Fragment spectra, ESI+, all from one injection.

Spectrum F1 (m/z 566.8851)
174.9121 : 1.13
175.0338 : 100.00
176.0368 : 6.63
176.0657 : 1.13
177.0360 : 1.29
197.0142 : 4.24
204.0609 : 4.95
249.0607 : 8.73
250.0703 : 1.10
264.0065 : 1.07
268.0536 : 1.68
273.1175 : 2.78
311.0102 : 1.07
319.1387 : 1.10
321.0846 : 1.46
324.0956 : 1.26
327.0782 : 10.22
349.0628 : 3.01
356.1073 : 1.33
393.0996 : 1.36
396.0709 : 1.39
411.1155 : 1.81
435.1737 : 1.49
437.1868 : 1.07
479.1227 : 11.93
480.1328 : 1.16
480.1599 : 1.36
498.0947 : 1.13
Reads as inorganic or metal-containing ion. A better scan would help confirm this. Confidence 0.77. It comes off at 1.6 min.

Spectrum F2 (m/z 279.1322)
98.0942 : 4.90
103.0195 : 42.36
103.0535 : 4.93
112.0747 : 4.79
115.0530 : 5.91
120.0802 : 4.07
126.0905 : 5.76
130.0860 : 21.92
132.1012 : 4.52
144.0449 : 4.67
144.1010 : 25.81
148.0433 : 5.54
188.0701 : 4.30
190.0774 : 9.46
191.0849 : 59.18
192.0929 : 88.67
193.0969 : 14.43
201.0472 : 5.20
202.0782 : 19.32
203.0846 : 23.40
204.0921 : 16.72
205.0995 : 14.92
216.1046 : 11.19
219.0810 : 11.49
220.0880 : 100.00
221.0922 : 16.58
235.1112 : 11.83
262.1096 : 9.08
Tentative formulas, best first: C11H23N2O4S+ (100% of fragment height). It comes off at 3.6 min.

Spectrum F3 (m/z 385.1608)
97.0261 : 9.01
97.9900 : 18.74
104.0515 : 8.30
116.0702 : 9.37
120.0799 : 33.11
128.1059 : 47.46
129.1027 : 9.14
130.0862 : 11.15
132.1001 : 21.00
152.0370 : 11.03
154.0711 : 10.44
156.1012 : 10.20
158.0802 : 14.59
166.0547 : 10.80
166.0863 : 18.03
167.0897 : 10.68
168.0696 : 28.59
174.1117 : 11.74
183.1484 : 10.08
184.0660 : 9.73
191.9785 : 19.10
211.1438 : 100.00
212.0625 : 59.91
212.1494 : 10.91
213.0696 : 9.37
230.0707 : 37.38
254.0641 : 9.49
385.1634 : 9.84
Low-mass fragments fit 116.0702 C5H10NO2+. It comes off at 4.0 min.

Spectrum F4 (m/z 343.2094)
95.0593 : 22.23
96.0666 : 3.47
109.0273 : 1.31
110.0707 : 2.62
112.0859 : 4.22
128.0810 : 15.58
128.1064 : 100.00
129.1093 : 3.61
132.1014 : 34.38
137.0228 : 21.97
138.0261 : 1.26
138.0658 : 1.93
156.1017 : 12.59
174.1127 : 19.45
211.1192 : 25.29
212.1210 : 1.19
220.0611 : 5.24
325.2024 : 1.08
Tentative formulas, best first: C19H27N4O2+ (89% of fragment height). It comes off at 3.9 min.

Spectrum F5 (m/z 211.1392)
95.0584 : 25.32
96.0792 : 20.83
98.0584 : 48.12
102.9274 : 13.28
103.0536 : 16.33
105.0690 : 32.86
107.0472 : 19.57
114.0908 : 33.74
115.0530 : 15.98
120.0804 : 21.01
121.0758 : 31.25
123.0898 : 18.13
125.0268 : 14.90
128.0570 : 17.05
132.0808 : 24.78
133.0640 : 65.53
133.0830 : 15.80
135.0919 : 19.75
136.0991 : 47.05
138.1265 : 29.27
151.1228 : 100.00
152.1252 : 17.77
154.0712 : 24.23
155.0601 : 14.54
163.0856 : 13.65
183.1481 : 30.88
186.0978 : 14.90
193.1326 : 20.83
Not annotated. It comes off at 1.8 min.

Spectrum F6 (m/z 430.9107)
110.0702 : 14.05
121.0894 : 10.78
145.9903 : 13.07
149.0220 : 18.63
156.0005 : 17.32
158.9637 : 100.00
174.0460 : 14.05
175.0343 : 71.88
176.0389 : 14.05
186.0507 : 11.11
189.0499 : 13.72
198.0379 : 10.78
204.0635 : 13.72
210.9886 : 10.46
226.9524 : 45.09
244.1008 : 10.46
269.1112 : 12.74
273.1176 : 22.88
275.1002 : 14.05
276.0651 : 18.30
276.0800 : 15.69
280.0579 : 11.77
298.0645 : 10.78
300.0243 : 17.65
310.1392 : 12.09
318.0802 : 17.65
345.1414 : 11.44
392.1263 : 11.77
Reads as inorganic or metal-containing ion. A better scan would help confirm this. Confidence 0.70. It comes off at 1.6 min.

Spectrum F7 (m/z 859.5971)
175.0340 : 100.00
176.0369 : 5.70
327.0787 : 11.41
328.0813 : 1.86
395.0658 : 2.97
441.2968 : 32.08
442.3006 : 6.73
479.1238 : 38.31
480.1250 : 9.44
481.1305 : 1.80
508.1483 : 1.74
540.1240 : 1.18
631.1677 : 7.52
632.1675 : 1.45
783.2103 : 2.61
Composition C52H84NaO8+; not identified further. A better scan would help confirm this. Confidence 0.93. It comes off at 1.6 min.
Possible structures for C26H42O4 [2M+Na]+ (probability): Diisononyl phthalate, CC(C)CCCCCCOC(=O)c1ccccc1C(=O)OCCCCCCC(C)C 0.21; bis(2,4-dimethylheptyl) benzene-1,2-dicarboxylate, CCCC(C)CC(C)COC(=O)c1ccccc1C(=O)OCC(C)CC(C)CCC 0.08; Bis(3,5,5-trimethylhexyl) phthalate, CC(CCOC(=O)c1ccccc1C(=O)OCCC(C)CC(C)(C)C)CC(C)(C)C 0.07; Dinonyl phthalate, CCCCCCCCCOC(=O)c1ccccc1C(=O)OCCCCCCCCC 0.04; bis(2,6-dimethylheptyl) benzene-1,2-dicarboxylate, CC(C)CCCC(C)COC(=O)c1ccccc1C(=O)OCC(C)CCCC(C)C 0.03; other 0.57
Assigned peaks: 175.0340: C8H8NaO3+

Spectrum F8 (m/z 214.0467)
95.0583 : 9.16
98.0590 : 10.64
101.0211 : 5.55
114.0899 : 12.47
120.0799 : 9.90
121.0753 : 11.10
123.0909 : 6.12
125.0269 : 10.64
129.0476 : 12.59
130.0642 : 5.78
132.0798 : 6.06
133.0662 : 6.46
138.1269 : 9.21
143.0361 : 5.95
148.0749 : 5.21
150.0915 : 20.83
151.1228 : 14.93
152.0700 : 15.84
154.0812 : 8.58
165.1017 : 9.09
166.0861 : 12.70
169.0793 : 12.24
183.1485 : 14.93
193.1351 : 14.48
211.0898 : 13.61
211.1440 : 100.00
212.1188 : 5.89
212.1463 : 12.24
Unknown. It comes off at 1.8 min.

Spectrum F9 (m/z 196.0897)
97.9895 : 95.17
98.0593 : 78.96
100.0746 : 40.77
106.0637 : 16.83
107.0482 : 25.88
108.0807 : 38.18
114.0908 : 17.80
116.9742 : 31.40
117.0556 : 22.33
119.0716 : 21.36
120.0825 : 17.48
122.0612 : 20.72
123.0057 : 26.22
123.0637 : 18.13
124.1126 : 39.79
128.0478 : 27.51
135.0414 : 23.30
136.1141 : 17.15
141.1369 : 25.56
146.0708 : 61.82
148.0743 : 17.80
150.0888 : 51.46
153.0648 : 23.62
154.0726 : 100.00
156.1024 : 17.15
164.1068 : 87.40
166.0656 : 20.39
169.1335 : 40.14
Low-mass fragments fit 108.0807 C7H10N+. It comes off at 4.0 min.

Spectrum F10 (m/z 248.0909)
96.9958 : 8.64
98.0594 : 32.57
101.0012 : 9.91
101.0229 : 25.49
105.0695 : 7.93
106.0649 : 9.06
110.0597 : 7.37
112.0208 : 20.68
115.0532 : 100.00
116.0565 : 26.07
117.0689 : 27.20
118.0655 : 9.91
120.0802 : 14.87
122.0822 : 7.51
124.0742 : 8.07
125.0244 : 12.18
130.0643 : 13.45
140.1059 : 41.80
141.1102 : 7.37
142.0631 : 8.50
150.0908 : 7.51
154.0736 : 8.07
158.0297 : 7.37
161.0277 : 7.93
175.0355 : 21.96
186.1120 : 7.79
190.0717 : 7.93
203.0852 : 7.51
Best ion formula, uncertain: C13H14NO4+. Confidence 0.60. It comes off at 1.9 min.
Assigned peaks: 98.0594: C5H8NO+; 101.0229: C4H5O3+; 105.0695: C8H9+; 106.0649: C7H8N+; 110.0597: C6H8NO+; 115.0532: C9H7+; 117.0689: C9H9+; 118.0655: C8H8N+; 120.0802: C8H10N+; 124.0742: C7H10NO+; 130.0643: C9H8N+; 142.0631: C10H8N+; 150.0908: C9H12NO+

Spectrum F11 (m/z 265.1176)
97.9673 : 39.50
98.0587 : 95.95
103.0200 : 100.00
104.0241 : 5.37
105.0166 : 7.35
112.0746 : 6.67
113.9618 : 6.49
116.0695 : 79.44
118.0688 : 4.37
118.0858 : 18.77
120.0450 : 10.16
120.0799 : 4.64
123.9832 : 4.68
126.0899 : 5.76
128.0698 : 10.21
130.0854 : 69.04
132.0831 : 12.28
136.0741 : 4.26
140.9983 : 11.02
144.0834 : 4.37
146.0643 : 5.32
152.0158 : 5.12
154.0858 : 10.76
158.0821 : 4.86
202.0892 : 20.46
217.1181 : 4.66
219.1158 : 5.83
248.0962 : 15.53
Tentative formulas, best first: C10H21N2O4S+ (97% of fragment height). Low-mass fragments fit 118.0858 C5H12NO2+, 116.0695 C5H10NO2+, 105.0166 C3H5O4+. It comes off at 1.9 min.

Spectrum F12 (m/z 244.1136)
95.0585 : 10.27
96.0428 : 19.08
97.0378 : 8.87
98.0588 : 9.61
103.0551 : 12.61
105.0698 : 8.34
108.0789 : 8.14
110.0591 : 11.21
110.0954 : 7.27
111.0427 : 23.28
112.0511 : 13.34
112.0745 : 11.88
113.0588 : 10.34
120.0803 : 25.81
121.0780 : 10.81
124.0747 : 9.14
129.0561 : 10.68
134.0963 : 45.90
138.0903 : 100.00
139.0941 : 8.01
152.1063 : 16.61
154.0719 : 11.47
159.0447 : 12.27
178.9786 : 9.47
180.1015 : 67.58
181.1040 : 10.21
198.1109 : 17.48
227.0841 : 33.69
Best ion formula, uncertain: C11H18NO5+. The call may need more than this one scan. Confidence 0.59. It comes off at 3.8 min.
Assigned peaks: 96.0428: C5H6NO+; 98.0588: C5H8NO+; 103.0551: C8H7+; 105.0698: C8H9+; 108.0789: C7H10N+; 110.0591: C6H8NO+; 110.0954: C7H12N+; 111.0427: C6H7O2+; 112.0745: C6H10NO+; 113.0588: C6H9O2+; 120.0803: C8H10N+; 124.0747: C7H10NO+; 134.0963: C9H12N+; 138.0903: C8H12NO+; 152.1063: C9H14NO+; 154.0719: C4H12NO5+; 159.0447: C10H7O2+; 180.1015: C10H14NO2+; 198.1109: C10H16NO3+

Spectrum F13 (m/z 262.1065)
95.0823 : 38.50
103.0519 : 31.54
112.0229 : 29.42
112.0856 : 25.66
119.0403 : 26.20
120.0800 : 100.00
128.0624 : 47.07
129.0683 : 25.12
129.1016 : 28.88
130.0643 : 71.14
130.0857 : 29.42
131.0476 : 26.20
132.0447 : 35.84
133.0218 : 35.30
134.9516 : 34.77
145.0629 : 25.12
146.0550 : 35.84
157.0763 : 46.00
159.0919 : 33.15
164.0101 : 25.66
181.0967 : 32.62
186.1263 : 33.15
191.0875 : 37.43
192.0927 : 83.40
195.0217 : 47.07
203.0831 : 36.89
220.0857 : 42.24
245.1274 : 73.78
Losses from the precursor: C5H8O4 to 130.0643. It comes off at 3.7 min.

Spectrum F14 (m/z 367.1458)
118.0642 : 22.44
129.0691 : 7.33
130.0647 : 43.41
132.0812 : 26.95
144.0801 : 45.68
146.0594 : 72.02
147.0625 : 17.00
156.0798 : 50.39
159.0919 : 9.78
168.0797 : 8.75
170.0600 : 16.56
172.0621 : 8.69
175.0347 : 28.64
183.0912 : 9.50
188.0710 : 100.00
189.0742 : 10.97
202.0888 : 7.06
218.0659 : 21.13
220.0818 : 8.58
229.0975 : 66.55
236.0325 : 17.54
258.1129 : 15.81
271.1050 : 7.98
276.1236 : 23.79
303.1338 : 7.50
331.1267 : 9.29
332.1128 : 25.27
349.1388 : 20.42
[M+H]+ of C17H22N2O7; best candidate, uncertain: 1-beta-D-Glucopyranosyl-L-tryptophan, NC(Cc1cn(C2OC(CO)C(O)C(O)C2O)c2ccccc12)C(=O)O. Likely class: Nucleoside and nucleotide analogues. Confidence 0.70. It comes off at 1.7 min.
Possible structures for C17H22N2O7 [M+H]+ (probability): 1-beta-D-Glucopyranosyl-L-tryptophan, NC(Cc1cn(C2OC(CO)C(O)C(O)C2O)c2ccccc12)C(=O)O 0.70; Tryptophan 2-C-mannoside, NC(Cc1c(C2OC(CO)C(O)C(O)C2O)[nH]c2ccccc12)C(=O)O 0.09; other 0.21
Assigned peaks: 118.0642: C8H8N+; 129.0691: C10H9+; 130.0647: C9H8N+; 132.0812: C9H10N+; 144.0801: C10H10N+; 146.0594: C9H8NO+; 156.0798: C11H10N+; 159.0919: C10H11N2+; 168.0797: C12H10N+; 170.0600: C11H8NO+; 175.0347: C5H7N2O5+; 183.0912: C12H11N2+; 188.0710: C11H10NO2+; 218.0659: C8H12NO6+; 220.0818: C8H14NO6+; 229.0975: C13H13N2O2+; 258.1129: C15H16NO3+; 271.1050: C15H15N2O3+; 276.1236: C15H18NO4+; 303.1338: C16H19N2O4+; 331.1267: C17H19N2O5+; 332.1128: C17H18NO6+; 349.1388: C17H21N2O6+

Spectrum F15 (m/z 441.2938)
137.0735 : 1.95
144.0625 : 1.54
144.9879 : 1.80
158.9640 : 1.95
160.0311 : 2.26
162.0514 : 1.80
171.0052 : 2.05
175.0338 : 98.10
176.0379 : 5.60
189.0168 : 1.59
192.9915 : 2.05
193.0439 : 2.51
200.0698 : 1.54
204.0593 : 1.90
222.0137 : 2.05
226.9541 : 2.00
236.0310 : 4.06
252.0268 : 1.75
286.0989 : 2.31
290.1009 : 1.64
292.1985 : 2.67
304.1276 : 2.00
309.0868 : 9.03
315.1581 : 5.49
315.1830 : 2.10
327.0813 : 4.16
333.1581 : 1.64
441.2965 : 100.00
Tentatively Diisononyl phthalate, CC(C)CCCCCCOC(=O)c1ccccc1C(=O)OCCCCCCC(C)C or a related isomer (C26H42O4, [M+Na]+). Likely class: Benzene and substituted derivatives. Confidence 0.50. It comes off at 1.5 min.
Possible structures for C26H42O4 [M+Na]+ (probability): Diisononyl phthalate, CC(C)CCCCCCOC(=O)c1ccccc1C(=O)OCCCCCCC(C)C 0.50; other 0.50
Assigned peaks: 175.0338: C8H8NaO3+; 315.1581: C17H24NaO4+; 441.2965: C26H42NaO4+ (precursor)

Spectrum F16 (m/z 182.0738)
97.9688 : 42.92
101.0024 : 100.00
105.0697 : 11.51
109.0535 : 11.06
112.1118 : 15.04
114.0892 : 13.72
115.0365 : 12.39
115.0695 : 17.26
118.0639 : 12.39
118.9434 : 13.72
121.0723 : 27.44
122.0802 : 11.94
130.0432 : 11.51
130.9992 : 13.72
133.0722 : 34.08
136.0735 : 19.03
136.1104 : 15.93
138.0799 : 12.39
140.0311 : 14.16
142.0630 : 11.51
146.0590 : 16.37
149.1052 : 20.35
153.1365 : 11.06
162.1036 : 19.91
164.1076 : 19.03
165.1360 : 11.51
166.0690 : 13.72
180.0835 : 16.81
Unassigned. It comes off at 1.7 min.

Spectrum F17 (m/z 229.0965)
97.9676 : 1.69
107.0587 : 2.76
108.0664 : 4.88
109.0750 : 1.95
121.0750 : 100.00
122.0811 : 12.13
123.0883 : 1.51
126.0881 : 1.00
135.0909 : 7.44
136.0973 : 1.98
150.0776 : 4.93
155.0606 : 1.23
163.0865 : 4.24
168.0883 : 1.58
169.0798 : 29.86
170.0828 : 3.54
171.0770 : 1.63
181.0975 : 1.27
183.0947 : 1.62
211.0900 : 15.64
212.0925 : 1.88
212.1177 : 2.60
Best ion formula, uncertain: C13H13N2O2+. Confidence 0.63. It comes off at 1.8 min.
Assigned peaks: 121.0750: C7H9N2+; 163.0865: C9H11N2O+

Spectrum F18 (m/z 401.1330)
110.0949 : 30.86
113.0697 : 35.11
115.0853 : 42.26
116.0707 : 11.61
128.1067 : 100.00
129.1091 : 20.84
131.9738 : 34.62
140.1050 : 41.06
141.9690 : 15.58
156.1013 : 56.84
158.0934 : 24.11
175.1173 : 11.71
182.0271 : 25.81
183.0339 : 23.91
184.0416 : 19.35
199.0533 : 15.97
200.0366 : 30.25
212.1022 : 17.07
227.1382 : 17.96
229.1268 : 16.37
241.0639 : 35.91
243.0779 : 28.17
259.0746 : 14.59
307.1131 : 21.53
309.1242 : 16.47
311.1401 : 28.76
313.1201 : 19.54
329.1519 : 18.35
Low-mass fragments fit 116.0707 C5H10NO2+, 115.0853 C5H11N2O+. It comes off at 3.9 min.

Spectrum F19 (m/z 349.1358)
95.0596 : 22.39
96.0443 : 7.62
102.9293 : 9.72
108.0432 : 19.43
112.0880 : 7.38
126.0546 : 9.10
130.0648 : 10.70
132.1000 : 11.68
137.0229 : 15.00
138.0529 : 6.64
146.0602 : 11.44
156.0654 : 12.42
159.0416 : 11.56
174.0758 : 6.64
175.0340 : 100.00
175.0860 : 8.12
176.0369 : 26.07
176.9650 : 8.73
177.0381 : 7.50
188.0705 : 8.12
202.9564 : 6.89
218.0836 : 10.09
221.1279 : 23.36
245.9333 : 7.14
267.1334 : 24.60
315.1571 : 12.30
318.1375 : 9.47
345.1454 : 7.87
Tentative formulas, best first: C17H21N2O6+ (84% of fragment height). Losses from the precursor: C8H13NO5 to 146.0602. Low-mass fragments fit 130.0648 C9H8N+. It comes off at 1.7 min.

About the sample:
Source: Photorhabdus or Xenorhabdus
Mass spectrometer: impact
Preparation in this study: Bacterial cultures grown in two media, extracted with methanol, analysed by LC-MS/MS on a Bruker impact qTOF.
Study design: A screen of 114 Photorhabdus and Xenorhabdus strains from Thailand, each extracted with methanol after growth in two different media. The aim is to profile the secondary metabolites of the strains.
Material: bacterial culture extract
Extract: methanol
Method: Bruker impact qTOF LC-MS/MS
Data set: PhotoXeno Thai screen
Tags: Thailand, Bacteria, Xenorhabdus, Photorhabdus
